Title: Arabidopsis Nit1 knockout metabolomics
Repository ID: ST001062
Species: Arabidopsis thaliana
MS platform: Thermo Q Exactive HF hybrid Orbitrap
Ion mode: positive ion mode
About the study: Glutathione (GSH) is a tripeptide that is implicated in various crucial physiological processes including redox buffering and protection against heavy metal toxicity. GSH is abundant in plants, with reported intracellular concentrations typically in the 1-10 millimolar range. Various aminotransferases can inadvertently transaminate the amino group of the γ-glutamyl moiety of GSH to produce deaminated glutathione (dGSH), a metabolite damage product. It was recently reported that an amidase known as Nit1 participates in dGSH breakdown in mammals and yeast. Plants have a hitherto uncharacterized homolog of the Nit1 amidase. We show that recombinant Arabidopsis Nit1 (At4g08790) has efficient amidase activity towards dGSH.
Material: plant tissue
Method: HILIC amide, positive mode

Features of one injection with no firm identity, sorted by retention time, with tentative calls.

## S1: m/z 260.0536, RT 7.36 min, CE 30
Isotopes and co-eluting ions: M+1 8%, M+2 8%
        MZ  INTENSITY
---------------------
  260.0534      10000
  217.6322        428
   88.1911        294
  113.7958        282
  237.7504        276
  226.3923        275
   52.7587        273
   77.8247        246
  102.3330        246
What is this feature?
Tentative composition C6H15NO8P+. A better scan would help confirm this.

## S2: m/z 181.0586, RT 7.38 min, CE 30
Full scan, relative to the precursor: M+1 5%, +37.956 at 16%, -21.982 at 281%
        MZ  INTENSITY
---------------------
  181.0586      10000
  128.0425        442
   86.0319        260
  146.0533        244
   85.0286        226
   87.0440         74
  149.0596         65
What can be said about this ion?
The ion is C6H10N2NaO3+. This ion alone may not settle the call.

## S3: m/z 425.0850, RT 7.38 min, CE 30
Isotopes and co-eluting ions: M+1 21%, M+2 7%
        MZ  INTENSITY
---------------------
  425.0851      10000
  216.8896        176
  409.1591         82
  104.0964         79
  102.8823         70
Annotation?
The ion is C17H22KO10+. This ion alone may not settle the call.

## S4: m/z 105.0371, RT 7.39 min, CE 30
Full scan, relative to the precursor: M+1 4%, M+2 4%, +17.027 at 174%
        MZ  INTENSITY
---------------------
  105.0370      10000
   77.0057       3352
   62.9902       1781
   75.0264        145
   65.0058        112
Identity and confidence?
Losses from the precursor: C2H4 to 77.0057, C3H6 to 62.9902. Assigned ions: 77.0057 C2H5OS+, 62.9902 CH3OS+. Ion C4H9OS+, likely [M+H]+ of C4H8OS; structure open. Confidence 0.89.
Ranked candidates for C4H8OS [M+H]+: tetrahydrothiophene 1-oxide, O=S1CCCC1 0.38; none of these 0.62

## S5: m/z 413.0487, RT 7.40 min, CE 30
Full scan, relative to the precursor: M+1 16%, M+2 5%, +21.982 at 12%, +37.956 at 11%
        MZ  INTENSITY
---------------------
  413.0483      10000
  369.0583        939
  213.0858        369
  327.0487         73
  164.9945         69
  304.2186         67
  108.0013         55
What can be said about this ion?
Losses from the precursor: CO2 to 369.0583. Ion C15H18KO11+, likely [M+K]+ of C15H18O11; structure open. This ion alone may not settle the call. Confidence 0.89.

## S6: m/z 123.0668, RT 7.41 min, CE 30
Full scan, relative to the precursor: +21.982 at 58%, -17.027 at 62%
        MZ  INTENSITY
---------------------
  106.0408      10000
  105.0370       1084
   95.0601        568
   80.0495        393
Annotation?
Losses from the precursor: NH3 to 106.0408. The ion is C4H12NOS+. What was isolated is the M+1 isotope of that ion.

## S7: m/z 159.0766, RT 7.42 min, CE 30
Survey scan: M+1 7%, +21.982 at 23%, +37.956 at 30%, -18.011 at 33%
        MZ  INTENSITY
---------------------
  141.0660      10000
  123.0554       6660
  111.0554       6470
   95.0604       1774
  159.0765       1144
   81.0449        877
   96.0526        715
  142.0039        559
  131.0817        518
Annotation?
Losses from the precursor: H2O to 141.0660, 2 H2O to 123.0554, CH2O2 + H2O to 95.0604. Fragment formulas: 141.0660 C6H9N2O2+, 131.0817 C5H11N2O2+, 123.0554 C6H7N2O+, 111.0554 C5H7N2O+, 95.0604 C5H7N2+, 81.0449 C4H5N2+. Likely 1-(1H-imidazol-4-yl)propane-1,2,3-triol, OCC(O)C(O)c1c[nH]cn1 (C6H10N2O3, [M+H]+). Likely class: Azoles. Confidence 0.75.
Ranked candidates for C6H10N2O3 [M+H]+: 1-(1H-imidazol-4-yl)propane-1,2,3-triol, OCC(O)C(O)c1c[nH]cn1 0.75; none of these 0.25

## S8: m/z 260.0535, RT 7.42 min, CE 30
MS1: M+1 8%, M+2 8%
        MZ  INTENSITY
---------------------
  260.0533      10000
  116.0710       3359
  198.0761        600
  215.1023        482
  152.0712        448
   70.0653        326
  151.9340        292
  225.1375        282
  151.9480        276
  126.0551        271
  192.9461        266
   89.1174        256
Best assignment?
Tentative composition C6H15NO8P+. A better scan would help confirm this. Confidence 0.87.

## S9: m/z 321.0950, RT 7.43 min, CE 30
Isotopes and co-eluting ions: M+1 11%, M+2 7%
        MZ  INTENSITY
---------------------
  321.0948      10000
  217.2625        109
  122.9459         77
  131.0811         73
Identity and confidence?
Tentative composition C11H22KO8+. This ion alone may not settle the call.

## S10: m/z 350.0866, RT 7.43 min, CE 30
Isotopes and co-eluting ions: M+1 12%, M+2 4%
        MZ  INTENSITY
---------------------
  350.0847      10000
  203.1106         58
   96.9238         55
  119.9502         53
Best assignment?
The ion is C12H17KN5O5+. This ion alone may not settle the call.

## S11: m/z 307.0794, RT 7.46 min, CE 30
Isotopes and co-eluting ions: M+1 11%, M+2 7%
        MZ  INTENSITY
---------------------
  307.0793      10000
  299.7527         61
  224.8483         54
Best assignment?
The ion is C10H20KO8+. This ion alone may not settle the call.

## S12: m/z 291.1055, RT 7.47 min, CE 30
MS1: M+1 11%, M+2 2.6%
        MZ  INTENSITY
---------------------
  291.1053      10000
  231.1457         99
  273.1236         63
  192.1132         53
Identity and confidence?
The ion is C10H20NaO8+. This ion alone may not settle the call.

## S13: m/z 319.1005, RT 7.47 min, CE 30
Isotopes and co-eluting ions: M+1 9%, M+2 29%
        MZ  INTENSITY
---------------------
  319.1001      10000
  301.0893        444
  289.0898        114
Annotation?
Losses from the precursor: H2O to 301.0893, CH2O to 289.0898. Tentative composition C11H20NaO9+. Confidence 0.65.

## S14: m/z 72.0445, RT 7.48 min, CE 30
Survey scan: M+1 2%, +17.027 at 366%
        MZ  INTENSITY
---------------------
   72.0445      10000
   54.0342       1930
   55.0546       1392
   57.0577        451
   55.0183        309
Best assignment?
Losses from the precursor: NH3 to 55.0183, H2O to 54.0342. Fragments: 55.0183 C3H3O+, 54.0342 C3H4N+. Ion C3H6NO+, likely [M+H]+ of C3H5NO; structure open. Confidence 0.99.
Ranked candidates for C3H5NO [M+H]+: 1-iminopropan-2-one, CC(=O)C=N 0.10; 2-iminopropanal, CC(=N)C=O 0.07; 3-hydroxypropanonitrile, N#CCCO 0.06; 3-methyloxiran-2-imine, CC1OC1=N 0.05; none of these 0.72

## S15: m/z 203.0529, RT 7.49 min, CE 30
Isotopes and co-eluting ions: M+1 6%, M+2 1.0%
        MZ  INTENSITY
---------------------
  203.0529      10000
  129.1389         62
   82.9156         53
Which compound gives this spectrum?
Tentative composition C6H12NaO6+. A better scan would help confirm this.

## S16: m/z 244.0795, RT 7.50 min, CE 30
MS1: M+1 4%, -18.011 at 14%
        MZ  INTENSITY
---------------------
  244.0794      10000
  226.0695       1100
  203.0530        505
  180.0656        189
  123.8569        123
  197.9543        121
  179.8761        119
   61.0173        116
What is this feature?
Losses from the precursor: H2O to 226.0695. The ion is C8H15NNaO6+. A better scan would help confirm this. Confidence 0.98.
Ranked candidates for C8H15NO6 [M+Na]+: N-acetylglucosamine, CC(=O)NC1C(O)OC(CO)C(O)C1O 0.16; none of these 0.84

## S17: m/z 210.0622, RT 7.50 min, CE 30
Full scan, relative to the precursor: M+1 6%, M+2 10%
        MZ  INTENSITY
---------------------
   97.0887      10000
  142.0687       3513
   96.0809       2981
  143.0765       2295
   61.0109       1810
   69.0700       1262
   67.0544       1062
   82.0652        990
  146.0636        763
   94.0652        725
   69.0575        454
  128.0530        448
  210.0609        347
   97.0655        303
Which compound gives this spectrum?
Ranked ion formulas (unconfirmed): C7H16NO2S2+, score 0.75. The first would be C7H15NO2S2 as [M+H]+. If C7H16NO2S2+: assigned ions: 142.0687 C7H12NS+, 96.0809 C6H10N+, 69.0700 C5H9+, 61.0109 C2H5S+. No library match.

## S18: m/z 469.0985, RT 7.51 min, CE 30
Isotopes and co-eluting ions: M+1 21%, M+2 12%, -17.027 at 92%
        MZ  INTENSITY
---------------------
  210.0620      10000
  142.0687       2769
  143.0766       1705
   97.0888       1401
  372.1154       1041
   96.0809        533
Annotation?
Assigned ions: 372.1154 C13H26NO7S2+, 142.0687 C7H12NS+, 96.0809 C6H10N+. Likely (Methylsulfinyl)pentyl glucosinolate, C[S+]([O-])CCCCCC(=NOS(=O)(=O)O)SC1OC(CO)C(O)C(O)C1O (C13H25NO10S3, [M+NH4]+). Likely class: Organooxygen compounds. Confidence 0.79.
Ranked candidates for C13H25NO10S3 [M+NH4]+: (Methylsulfinyl)pentyl glucosinolate, C[S+]([O-])CCCCCC(=NOS(=O)(=O)O)SC1OC(CO)C(O)C(O)C1O 0.79; none of these 0.21

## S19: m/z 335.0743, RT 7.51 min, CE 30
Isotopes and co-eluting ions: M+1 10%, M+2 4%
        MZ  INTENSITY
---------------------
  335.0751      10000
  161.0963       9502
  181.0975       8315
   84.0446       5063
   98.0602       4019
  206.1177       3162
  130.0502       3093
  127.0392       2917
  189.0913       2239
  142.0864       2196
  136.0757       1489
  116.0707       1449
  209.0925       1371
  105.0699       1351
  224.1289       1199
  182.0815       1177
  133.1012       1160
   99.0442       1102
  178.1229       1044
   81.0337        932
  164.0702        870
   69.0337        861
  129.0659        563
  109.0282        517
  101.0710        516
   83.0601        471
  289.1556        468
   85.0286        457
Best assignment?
Tentative composition C11H20KO9+. This ion alone may not settle the call.
